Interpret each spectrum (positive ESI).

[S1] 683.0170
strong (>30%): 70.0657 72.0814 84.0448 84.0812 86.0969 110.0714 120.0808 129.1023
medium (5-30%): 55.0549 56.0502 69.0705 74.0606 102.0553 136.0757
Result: Low-mass fragments fit 136.0757 C8H10NO+, 129.1023 C6H13N2O+, 120.0808 C8H10N+, 110.0714 C5H8N3+, 102.0553 C4H8NO2+, 86.0969 C5H12N+, 84.0812 C5H10N+, 84.0448 C4H6NO+, 74.0606 C3H8NO+, 72.0814 C4H10N+, 70.0657 C4H8N+. Possible markers: 136.0757 (tyrosine immonium), 120.0808 (phenylalanine immonium), 110.0714 (histidine immonium). Retention time: 356 s.

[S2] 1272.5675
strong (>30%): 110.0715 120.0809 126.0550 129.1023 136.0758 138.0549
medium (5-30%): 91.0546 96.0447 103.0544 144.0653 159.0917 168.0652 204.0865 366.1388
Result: Low-mass fragments fit 168.0652 C8H10NO3+, 159.0917 C10H11N2+, 144.0653 C6H10NO3+, 138.0549 C7H8NO2+, 136.0758 C8H10NO+, 129.1023 C6H13N2O+, 126.0550 C6H8NO2+, 120.0809 C8H10N+, 110.0715 C5H8N3+, 103.0544 C8H7+, 96.0447 C5H6NO+, 91.0546 C7H7+. Possible markers: 136.0758 (tyrosine immonium), 120.0809 (phenylalanine immonium), 110.0715 (histidine immonium). Retention time: 356 s.

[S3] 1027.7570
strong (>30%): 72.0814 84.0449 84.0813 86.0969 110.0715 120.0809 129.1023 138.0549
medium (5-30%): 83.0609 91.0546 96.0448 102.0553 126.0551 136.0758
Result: Low-mass fragments fit 138.0549 C7H8NO2+, 136.0758 C8H10NO+, 129.1023 C6H13N2O+, 126.0551 C6H8NO2+, 120.0809 C8H10N+, 110.0715 C5H8N3+, 102.0553 C4H8NO2+, 96.0448 C5H6NO+, 91.0546 C7H7+, 86.0969 C5H12N+, 84.0813 C5H10N+, 84.0449 C4H6NO+, 83.0609 C4H7N2+, 72.0814 C4H10N+. Possible markers: 136.0758 (tyrosine immonium), 120.0809 (phenylalanine immonium), 110.0715 (histidine immonium). Retention time: 358 s.

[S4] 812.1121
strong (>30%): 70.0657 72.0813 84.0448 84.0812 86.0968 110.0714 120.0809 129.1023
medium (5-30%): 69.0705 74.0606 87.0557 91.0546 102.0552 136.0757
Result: Low-mass fragments fit 136.0757 C8H10NO+, 129.1023 C6H13N2O+, 120.0809 C8H10N+, 110.0714 C5H8N3+, 102.0552 C4H8NO2+, 91.0546 C7H7+, 87.0557 C3H7N2O+, 86.0968 C5H12N+, 84.0812 C5H10N+, 84.0448 C4H6NO+, 74.0606 C3H8NO+, 72.0813 C4H10N+, 70.0657 C4H8N+, 69.0705 C5H9+. Possible markers: 136.0757 (tyrosine immonium), 120.0809 (phenylalanine immonium), 110.0714 (histidine immonium). Retention time: 360 s.

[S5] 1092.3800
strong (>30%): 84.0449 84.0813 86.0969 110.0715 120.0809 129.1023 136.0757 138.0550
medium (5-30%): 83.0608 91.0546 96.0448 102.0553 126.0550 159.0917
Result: Low-mass fragments fit 159.0917 C10H11N2+, 138.0550 C7H8NO2+, 136.0757 C8H10NO+, 129.1023 C6H13N2O+, 126.0550 C6H8NO2+, 120.0809 C8H10N+, 110.0715 C5H8N3+, 102.0553 C4H8NO2+, 96.0448 C5H6NO+, 91.0546 C7H7+, 86.0969 C5H12N+, 84.0813 C5H10N+, 84.0449 C4H6NO+, 83.0608 C4H7N2+. Possible markers: 136.0757 (tyrosine immonium), 120.0809 (phenylalanine immonium), 110.0715 (histidine immonium). Retention time: 360 s.

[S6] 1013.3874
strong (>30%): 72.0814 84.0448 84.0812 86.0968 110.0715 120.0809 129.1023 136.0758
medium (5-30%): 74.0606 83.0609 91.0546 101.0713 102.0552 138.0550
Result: Low-mass fragments fit 138.0550 C7H8NO2+, 136.0758 C8H10NO+, 129.1023 C6H13N2O+, 120.0809 C8H10N+, 110.0715 C5H8N3+, 102.0552 C4H8NO2+, 101.0713 C4H9N2O+, 91.0546 C7H7+, 86.0968 C5H12N+, 84.0812 C5H10N+, 84.0448 C4H6NO+, 83.0609 C4H7N2+, 74.0606 C3H8NO+, 72.0814 C4H10N+. Possible markers: 136.0758 (tyrosine immonium), 120.0809 (phenylalanine immonium), 110.0715 (histidine immonium). Retention time: 362 s.

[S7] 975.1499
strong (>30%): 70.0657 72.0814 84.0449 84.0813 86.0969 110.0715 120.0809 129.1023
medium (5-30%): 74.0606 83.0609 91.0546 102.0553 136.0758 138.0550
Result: Low-mass fragments fit 138.0550 C7H8NO2+, 136.0758 C8H10NO+, 129.1023 C6H13N2O+, 120.0809 C8H10N+, 110.0715 C5H8N3+, 102.0553 C4H8NO2+, 91.0546 C7H7+, 86.0969 C5H12N+, 84.0813 C5H10N+, 84.0449 C4H6NO+, 83.0609 C4H7N2+, 74.0606 C3H8NO+, 72.0814 C4H10N+. Possible markers: 136.0758 (tyrosine immonium), 120.0809 (phenylalanine immonium), 110.0715 (histidine immonium). Retention time: 364 s.

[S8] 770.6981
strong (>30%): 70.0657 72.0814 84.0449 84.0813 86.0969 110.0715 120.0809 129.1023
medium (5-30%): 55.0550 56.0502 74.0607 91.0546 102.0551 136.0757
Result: Low-mass fragments fit 136.0757 C8H10NO+, 129.1023 C6H13N2O+, 120.0809 C8H10N+, 110.0715 C5H8N3+, 102.0551 C4H8NO2+, 91.0546 C7H7+, 86.0969 C5H12N+, 84.0813 C5H10N+, 84.0449 C4H6NO+, 72.0814 C4H10N+, 70.0657 C4H8N+. Possible markers: 136.0757 (tyrosine immonium), 120.0809 (phenylalanine immonium), 110.0715 (histidine immonium). Retention time: 365 s.

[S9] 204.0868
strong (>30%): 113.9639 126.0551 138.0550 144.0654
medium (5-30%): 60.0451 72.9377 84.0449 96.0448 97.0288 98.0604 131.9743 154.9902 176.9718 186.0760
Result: Composition C8H14NO5+; not identified further. Class: Organooxygen compounds. Retention time: 365 s.
Peak assignments: m/z 186.0760 C8H12NO4+ (loss of H2O); m/z 144.0654 C6H10NO3+ (loss of C2H4O2); m/z 138.0550 C7H8NO2+ (loss of CH6O3); m/z 126.0551 C6H8NO2+ (loss of C2H6O3); m/z 98.0604 C5H8NO+; m/z 97.0288 C5H5O2+; m/z 96.0448 C5H6NO+; m/z 84.0449 C4H6NO+; m/z 60.0451 C2H6NO+

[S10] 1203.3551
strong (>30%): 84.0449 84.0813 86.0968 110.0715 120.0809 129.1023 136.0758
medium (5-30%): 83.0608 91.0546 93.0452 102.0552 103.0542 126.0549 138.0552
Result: Low-mass fragments fit 138.0552 C7H8NO2+, 136.0758 C8H10NO+, 129.1023 C6H13N2O+, 126.0549 C6H8NO2+, 120.0809 C8H10N+, 110.0715 C5H8N3+, 103.0542 C8H7+, 102.0552 C4H8NO2+, 93.0452 C5H5N2+, 91.0546 C7H7+, 86.0968 C5H12N+, 84.0813 C5H10N+, 84.0449 C4H6NO+, 83.0608 C4H7N2+. Possible markers: 136.0758 (tyrosine immonium), 120.0809 (phenylalanine immonium), 110.0715 (histidine immonium). Retention time: 371 s.

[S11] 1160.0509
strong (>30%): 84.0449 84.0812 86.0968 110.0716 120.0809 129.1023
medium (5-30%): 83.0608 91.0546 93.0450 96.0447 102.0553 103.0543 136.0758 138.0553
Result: Low-mass fragments fit 138.0553 C7H8NO2+, 136.0758 C8H10NO+, 129.1023 C6H13N2O+, 120.0809 C8H10N+, 110.0716 C5H8N3+, 103.0543 C8H7+, 102.0553 C4H8NO2+, 96.0447 C5H6NO+, 93.0450 C5H5N2+, 91.0546 C7H7+, 86.0968 C5H12N+, 84.0812 C5H10N+, 84.0449 C4H6NO+, 83.0608 C4H7N2+. Possible markers: 136.0758 (tyrosine immonium), 120.0809 (phenylalanine immonium), 110.0716 (histidine immonium). Retention time: 373 s.

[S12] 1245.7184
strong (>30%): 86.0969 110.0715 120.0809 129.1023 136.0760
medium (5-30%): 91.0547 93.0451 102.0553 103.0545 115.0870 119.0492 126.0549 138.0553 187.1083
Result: Low-mass fragments fit 138.0553 C7H8NO2+, 136.0760 C8H10NO+, 129.1023 C6H13N2O+, 126.0549 C6H8NO2+, 120.0809 C8H10N+, 115.0870 C5H11N2O+, 110.0715 C5H8N3+, 103.0545 C8H7+, 102.0553 C4H8NO2+, 93.0451 C5H5N2+, 91.0547 C7H7+, 86.0969 C5H12N+. Possible markers: 136.0760 (tyrosine immonium), 120.0809 (phenylalanine immonium), 110.0715 (histidine immonium). Retention time: 374 s.

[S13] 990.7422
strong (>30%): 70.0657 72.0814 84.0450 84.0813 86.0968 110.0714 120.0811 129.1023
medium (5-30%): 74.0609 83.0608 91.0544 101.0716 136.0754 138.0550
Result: Low-mass fragments fit 138.0550 C7H8NO2+, 136.0754 C8H10NO+, 129.1023 C6H13N2O+, 120.0811 C8H10N+, 110.0714 C5H8N3+, 101.0716 C4H9N2O+, 91.0544 C7H7+, 86.0968 C5H12N+, 84.0813 C5H10N+, 84.0450 C4H6NO+, 83.0608 C4H7N2+, 72.0814 C4H10N+, 70.0657 C4H8N+. Possible markers: 120.0811 (phenylalanine immonium), 110.0714 (histidine immonium), 86.0968 (leucine or isoleucine immonium). Retention time: 375 s.

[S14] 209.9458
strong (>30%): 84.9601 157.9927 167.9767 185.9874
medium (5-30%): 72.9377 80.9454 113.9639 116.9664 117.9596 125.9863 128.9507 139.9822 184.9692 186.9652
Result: Likely inorganic or metal-containing ion. Retention time: 379 s.

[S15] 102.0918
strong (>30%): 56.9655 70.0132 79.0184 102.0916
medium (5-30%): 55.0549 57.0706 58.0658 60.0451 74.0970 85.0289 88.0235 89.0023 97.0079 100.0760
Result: Best ion formula, uncertain: C5H12NO+. Some main peaks are unassigned, so the spectrum may be mixed. Retention time: 450 s.

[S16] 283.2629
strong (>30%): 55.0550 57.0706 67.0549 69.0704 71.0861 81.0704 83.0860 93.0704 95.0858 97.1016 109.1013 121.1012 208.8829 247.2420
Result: Likely formula C18H34O2 ([M+H]+, ion C18H35O2+). Class: Fatty Acyls. Retention time: 450 s.
Peak assignments: m/z 247.2420 C18H31+ (loss of 2 H2O); m/z 121.1012 C9H13+; m/z 109.1013 C8H13+; m/z 97.1016 C7H13+; m/z 95.0858 C7H11+; m/z 93.0704 C7H9+; m/z 83.0860 C6H11+; m/z 81.0704 C6H9+; m/z 71.0861 C5H11+; m/z 69.0704 C5H9+; m/z 67.0549 C5H7+; m/z 57.0706 C4H9+; m/z 55.0550 C4H7+

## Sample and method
Source: Mus musculus
Instrument: Q Exactive
Preparation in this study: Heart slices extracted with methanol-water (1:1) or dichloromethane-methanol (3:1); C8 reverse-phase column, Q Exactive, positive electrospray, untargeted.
Run type: standard
Method: C8 column, positive mode, Q Exactive
Study: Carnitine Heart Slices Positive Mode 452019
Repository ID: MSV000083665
